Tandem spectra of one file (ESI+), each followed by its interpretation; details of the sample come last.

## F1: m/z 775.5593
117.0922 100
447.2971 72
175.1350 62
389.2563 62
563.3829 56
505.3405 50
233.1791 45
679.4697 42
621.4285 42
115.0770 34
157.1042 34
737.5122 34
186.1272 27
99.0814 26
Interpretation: By mass alone: 117.0922 C6H13O2+, 99.0814 C6H11O+. Eluted at 9.7 min.

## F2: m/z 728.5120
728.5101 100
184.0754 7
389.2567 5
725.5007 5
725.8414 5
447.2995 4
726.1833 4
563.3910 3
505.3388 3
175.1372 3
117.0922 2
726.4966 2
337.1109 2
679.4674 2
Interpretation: By mass alone: 117.0922 C6H13O2+. Eluted at 9.2 min.

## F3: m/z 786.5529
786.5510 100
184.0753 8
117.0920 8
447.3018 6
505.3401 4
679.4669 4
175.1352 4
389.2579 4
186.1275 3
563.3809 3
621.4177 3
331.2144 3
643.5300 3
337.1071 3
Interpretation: By mass alone: 117.0920 C6H13O2+. Eluted at 9.6 min.

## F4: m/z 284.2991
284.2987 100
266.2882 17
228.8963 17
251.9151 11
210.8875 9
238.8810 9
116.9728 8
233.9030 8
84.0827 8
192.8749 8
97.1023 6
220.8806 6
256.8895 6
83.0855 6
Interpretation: Likely inorganic or metal-containing ion. This scan alone may not settle the call. Estimated probability 0.72. Eluted at 9.3 min.

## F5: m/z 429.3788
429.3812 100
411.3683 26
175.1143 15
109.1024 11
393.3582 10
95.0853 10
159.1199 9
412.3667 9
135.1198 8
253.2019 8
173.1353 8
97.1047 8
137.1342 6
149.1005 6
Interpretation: Mass differences fit H2O to 411.3683, 2 H2O to 393.3582. By mass alone: 109.1024 C8H13+, 95.0853 C7H11+. Eluted at 9.4 min.

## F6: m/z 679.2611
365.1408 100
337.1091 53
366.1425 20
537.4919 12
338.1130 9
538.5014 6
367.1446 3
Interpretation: Formula candidates: C33H43O15+ 0.29. Eluted at 9.7 min.

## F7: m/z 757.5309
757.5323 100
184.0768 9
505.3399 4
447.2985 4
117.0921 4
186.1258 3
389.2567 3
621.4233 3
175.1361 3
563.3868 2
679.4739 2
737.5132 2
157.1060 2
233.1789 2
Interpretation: Ion formula probably C42H75N2NaO6P+. Another ion of the same compound would help confirm this. Estimated probability 0.81. Eluted at 9.4 min.
Peak formulas, by exact mass: m/z 757.5323 precursor | m/z 186.1258 C11H17NNa+ | m/z 184.0768 C12H10NO+ | m/z 117.0921 C6H13O2+

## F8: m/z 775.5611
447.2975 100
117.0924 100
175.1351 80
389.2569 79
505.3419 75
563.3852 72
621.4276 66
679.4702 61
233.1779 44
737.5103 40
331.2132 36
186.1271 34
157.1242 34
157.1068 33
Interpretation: By mass alone: 117.0924 C6H13O2+. Eluted at 9.6 min.

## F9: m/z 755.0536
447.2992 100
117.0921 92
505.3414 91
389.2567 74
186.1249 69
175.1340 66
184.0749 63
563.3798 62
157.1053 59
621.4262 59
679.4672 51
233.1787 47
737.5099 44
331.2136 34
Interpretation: By mass alone: 117.0921 C6H13O2+. Eluted at 9.4 min.

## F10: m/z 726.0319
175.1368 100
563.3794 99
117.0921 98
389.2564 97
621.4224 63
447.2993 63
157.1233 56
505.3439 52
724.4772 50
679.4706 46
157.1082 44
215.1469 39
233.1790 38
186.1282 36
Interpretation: By mass alone: 157.1233 C9H17O2+, 117.0921 C6H13O2+. Eluted at 9.2 min.

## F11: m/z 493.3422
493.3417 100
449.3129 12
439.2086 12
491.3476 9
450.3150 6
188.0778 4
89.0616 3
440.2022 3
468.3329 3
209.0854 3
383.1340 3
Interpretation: Ion formula probably C29H46N2NaO3+. Another ion of the same compound would help confirm this. Eluted at 8.1 min.

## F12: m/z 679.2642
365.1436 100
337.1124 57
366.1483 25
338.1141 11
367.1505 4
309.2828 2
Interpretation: Formula candidates: C33H43O15+ 0.42. Eluted at 8.5 min.

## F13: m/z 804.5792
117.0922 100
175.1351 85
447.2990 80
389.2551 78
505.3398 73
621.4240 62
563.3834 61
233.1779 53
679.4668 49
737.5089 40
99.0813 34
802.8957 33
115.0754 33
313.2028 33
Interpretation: By mass alone: 117.0922 C6H13O2+, 99.0813 C6H11O+. Eluted at 9.8 min.

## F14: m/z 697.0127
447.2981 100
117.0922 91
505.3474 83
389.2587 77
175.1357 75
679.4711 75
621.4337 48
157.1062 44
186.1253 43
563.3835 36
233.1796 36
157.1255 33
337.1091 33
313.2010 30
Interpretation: By mass alone: 117.0922 C6H13O2+. Eluted at 9.0 min.

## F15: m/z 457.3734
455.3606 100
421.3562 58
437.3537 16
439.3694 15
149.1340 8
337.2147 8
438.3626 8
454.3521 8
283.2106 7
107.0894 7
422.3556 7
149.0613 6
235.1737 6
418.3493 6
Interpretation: By mass alone: 149.1340 C11H17+. Eluted at 8.1 min.

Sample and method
Species: Homo sapiens
MS platform: maXis
Preparation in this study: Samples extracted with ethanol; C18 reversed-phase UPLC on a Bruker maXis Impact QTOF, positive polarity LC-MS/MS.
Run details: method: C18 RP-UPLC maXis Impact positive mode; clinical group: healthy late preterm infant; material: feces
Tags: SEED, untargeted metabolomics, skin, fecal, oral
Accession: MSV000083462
